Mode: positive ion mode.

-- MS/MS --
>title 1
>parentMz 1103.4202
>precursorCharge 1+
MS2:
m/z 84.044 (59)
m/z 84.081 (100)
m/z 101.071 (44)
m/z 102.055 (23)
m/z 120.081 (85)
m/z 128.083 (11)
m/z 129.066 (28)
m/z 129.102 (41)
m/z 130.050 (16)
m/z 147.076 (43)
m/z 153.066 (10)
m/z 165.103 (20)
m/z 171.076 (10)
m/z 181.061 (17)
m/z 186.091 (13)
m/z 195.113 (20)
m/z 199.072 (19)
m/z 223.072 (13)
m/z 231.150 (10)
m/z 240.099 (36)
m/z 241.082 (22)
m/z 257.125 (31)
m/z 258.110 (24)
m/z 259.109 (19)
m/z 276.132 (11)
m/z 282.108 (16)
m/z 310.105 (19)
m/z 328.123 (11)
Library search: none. No confident formula. Fragments with one fitting formula: 147.076 C5H11N2O3+, 120.081 C8H10N+, 101.071 C4H9N2O+, 84.081 C5H10N+, 84.044 C4H6NO+. It comes off at 0.6 min.

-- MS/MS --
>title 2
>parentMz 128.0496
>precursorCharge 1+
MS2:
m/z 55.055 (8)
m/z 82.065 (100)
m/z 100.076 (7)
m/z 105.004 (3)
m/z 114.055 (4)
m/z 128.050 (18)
Ion formula C9H6N+; adduct and structure open. Another ion of the same compound would help confirm this. Much of the strong signal is not assigned to this ion. It comes off at 1.5 min.

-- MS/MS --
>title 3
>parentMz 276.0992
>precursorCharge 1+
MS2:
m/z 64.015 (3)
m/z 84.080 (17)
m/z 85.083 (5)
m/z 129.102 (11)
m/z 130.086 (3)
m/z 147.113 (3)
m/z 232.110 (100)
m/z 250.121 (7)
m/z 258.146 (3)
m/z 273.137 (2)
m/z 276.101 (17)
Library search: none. Formula candidates: C11H19NO5P+, score 0.14. Mass differences fit CO2 to 232.110. It comes off at 0.7 min.

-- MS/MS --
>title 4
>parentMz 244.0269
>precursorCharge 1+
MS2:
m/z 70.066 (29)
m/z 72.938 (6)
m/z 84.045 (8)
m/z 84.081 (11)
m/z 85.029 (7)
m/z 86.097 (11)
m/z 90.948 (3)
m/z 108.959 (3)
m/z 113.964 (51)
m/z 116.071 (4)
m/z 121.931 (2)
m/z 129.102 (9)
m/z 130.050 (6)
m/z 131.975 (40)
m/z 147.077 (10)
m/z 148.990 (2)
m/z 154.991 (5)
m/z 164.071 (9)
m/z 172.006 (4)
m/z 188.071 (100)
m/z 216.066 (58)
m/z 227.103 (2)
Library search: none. No confident formula. Fragments with one fitting formula: 130.050 C5H8NO3+, 85.029 C4H5O2+, 84.045 C4H6NO+, 70.066 C4H8N+. It comes off at 1.3 min.

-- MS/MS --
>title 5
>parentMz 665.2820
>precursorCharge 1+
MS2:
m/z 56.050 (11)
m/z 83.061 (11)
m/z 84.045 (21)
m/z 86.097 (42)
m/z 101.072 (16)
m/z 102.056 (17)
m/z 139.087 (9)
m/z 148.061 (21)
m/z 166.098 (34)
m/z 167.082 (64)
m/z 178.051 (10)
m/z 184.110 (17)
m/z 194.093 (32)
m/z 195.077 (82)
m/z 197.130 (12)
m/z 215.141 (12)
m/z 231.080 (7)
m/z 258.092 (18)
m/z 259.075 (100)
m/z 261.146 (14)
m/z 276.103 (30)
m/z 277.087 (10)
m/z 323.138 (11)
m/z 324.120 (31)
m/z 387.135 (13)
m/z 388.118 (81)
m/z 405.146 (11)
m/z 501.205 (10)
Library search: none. Formula candidates: C34H41N4O10+, score 0.08. Fragments with one fitting formula: 167.082 C8H11N2O2+, 166.098 C8H12N3O+, 148.061 C5H10NO4+, 86.097 C5H12N+, 84.045 C4H6NO+. It comes off at 1.1 min.

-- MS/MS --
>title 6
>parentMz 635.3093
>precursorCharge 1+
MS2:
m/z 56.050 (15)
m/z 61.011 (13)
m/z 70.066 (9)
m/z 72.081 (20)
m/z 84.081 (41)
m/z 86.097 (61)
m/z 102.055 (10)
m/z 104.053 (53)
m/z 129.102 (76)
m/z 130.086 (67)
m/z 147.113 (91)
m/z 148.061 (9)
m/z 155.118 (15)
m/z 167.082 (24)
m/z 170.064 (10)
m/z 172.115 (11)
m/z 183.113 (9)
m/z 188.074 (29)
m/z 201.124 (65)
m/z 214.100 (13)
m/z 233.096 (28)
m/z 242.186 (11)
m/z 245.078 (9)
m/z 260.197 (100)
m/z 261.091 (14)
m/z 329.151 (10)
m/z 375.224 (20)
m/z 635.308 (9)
Ion formula probably C34H43N4O8+. The call may need more than this one scan. It comes off at 1.8 min.

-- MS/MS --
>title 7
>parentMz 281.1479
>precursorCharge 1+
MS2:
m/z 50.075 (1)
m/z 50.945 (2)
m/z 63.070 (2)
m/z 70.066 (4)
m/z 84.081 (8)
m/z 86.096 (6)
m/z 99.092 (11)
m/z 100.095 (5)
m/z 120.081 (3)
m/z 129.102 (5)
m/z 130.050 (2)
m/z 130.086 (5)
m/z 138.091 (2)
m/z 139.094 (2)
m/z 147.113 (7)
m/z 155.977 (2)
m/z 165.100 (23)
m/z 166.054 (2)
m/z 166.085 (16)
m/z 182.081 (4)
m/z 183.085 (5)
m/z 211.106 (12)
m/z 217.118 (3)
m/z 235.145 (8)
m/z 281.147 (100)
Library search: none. No confident formula. Fragments with one fitting formula: 147.113 C6H15N2O2+, 130.086 C6H12NO2+, 99.092 C5H11N2+, 86.096 C5H12N+, 84.081 C5H10N+. It comes off at 1.6 min.

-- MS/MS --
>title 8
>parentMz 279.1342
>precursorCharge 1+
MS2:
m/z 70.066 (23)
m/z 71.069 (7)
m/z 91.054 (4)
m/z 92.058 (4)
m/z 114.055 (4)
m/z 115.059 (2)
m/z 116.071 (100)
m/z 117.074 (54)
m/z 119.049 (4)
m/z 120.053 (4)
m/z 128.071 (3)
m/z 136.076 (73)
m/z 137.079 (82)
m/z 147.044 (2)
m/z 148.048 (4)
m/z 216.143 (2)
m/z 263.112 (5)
Fragments: 136.076 C8H10NO+, 116.071 C5H10NO2+, 70.066 C4H8N+. [M+H]+ of C14H18N2O4; probably tyrosyl-proline, NC(Cc1ccc(O)cc1)C(=O)N1CCCC1C(=O)O or a near isomer. It comes off at 0.7 min.
Possible structures for C14H18N2O4 [M+H]+ (probability): tyrosyl-proline, NC(Cc1ccc(O)cc1)C(=O)N1CCCC1C(=O)O (0.77); something else (0.23)

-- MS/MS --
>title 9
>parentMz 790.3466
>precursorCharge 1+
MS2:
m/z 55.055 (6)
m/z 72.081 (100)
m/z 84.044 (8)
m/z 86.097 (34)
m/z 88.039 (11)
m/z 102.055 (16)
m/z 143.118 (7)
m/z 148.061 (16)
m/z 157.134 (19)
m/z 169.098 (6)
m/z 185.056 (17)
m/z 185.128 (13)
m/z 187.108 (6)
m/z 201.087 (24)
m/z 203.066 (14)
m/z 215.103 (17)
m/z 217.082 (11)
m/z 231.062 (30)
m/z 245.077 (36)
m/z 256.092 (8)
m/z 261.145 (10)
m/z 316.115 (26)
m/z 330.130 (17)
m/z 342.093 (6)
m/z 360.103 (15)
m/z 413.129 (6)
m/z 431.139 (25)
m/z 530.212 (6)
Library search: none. No confident formula. Fragments with one fitting formula: 157.134 C8H17N2O+, 148.061 C5H10NO4+, 102.055 C4H8NO2+, 86.097 C5H12N+, 72.081 C4H10N+. It comes off at 2.2 min.

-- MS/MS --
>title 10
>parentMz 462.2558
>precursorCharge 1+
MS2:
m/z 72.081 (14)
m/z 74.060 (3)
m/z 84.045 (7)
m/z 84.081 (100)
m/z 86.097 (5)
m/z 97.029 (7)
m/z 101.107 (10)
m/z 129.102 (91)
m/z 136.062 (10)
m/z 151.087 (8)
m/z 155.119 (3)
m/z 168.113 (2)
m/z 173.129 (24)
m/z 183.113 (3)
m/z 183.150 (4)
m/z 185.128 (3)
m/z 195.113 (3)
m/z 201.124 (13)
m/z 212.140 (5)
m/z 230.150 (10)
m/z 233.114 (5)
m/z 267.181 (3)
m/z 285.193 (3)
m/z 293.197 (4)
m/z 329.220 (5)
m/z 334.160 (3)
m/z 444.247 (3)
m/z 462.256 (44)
Ion formula probably C19H36N5O8+. It comes off at 0.6 min.
Possible structures for C19H35N5O8 [M+H]+ (probability): CC(C)C(NC(=O)C(N)CO)C(=O)NC(CCCCN)C(=O)NC(CCC(=O)O)C(=O)O (0.11); CC(C)C(NC(=O)C(NC(=O)C(N)CCCCN)C(C)O)C(=O)NC(CC(=O)O)C(=O)O (in silico) (0.04); something else (0.85)

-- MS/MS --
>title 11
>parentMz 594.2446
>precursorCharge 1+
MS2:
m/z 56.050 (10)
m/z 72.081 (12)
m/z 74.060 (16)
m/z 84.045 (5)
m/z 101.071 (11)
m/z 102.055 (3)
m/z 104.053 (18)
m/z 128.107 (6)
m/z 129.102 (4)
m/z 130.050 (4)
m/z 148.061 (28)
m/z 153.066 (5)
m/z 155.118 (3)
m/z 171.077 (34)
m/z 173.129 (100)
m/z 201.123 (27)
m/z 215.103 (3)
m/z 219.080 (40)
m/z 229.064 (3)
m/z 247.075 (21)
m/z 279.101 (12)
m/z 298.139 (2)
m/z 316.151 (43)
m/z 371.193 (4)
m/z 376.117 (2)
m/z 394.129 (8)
Main product ions: 316.151 C13H22N3O6+, 173.129 C8H17N2O2+, 171.077 C7H11N2O3+. Ion C23H40N5O11S+, likely [M+H]+ of C23H39N5O11S; structure open. It comes off at 1.3 min.

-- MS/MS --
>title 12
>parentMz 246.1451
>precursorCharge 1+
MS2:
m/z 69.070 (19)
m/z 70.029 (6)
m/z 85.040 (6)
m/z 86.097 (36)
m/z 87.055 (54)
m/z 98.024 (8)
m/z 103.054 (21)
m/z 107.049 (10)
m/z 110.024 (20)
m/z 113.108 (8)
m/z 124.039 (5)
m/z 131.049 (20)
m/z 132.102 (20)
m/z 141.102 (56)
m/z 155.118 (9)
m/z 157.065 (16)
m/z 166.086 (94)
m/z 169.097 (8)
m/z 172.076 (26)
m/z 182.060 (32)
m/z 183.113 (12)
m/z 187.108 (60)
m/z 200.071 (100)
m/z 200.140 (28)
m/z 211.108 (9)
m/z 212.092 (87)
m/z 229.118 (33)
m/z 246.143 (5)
Fragment formulas: 187.108 C8H15N2O3+, 166.086 C9H12NO2+, 141.102 C7H13N2O+, 87.055 C3H7N2O+. Ion C10H20N3O4+, likely [M+H]+ of C10H19N3O4; structure open. It comes off at 0.9 min.
Possible structures for C10H19N3O4 [M+H]+ (probability): Asparaginyl-Isoleucine, CCC(C)C(NC(=O)C(N)CC(N)=O)C(=O)O (0.18); Asn-Leu, CC(C)CC(NC(=O)C(N)CC(N)=O)C(=O)O (0.04); something else (0.78)

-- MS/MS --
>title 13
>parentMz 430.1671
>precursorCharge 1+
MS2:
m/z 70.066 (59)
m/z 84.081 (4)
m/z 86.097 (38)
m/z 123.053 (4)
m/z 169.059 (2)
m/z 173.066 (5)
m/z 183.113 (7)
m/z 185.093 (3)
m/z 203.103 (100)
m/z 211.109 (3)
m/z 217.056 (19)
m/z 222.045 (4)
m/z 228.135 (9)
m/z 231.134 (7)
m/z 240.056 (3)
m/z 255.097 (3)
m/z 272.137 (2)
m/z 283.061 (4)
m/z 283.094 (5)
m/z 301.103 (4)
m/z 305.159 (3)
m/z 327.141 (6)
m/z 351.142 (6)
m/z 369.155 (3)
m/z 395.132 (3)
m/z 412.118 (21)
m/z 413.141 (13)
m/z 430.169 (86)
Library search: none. No confident formula. Mass differences fit NH3 to 413.141. Fragments with one fitting formula: 86.097 C5H12N+, 70.066 C4H8N+. It comes off at 0.5 min.

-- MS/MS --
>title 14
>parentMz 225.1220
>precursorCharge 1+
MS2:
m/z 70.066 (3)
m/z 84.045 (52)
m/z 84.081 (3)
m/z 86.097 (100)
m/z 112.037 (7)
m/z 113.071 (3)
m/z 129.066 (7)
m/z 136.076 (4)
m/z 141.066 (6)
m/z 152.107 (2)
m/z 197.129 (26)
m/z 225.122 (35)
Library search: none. No confident formula. Fragments with one fitting formula: 141.066 C6H9N2O2+, 129.066 C5H9N2O2+, 86.097 C5H12N+, 84.045 C4H6NO+. It comes off at 0.8 min.

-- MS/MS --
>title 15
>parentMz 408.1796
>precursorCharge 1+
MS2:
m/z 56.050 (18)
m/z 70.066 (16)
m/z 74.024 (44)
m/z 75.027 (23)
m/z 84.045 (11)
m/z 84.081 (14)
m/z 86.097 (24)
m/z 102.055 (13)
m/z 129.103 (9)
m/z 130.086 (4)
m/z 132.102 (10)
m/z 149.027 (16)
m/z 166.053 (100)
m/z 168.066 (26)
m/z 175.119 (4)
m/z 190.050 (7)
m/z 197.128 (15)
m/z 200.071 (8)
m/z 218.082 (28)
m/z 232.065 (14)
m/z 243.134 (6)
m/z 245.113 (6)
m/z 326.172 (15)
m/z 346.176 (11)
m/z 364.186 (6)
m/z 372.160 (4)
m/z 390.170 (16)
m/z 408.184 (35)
Main product ions: 166.053 C5H12NO3S+, 74.024 C2H4NO2+. Ion formula probably C16H30N3O7S+. It comes off at 0.9 min.
Possible structures for C16H29N3O7S [M+H]+ (probability): CC(C)CC(NC(=O)C(NC=O)C(C)O)C(=O)NC(CCS(C)=O)C(=O)O (in silico) (0.06); CCC(C)C(NC(=O)C(N)CCC(=O)O)C(=O)NC(CCS(C)=O)C(=O)O (in silico) (0.03); CC(C)CC(N)C(=O)NC(CCC(=O)O)C(=O)NC(CCS(C)=O)C(=O)O (in silico) (0.03); something else (0.88)

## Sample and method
Species named by the depositors: Bacteria
MS platform: Q Exactive
Study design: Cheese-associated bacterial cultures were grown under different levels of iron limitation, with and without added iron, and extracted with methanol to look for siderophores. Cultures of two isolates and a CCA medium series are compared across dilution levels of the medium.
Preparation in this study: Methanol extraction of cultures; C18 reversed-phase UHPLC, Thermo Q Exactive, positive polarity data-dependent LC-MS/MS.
Strain: JB182
Project: Cheese culture extracts 20190516
Keywords: cheese, bacteria, siderophore
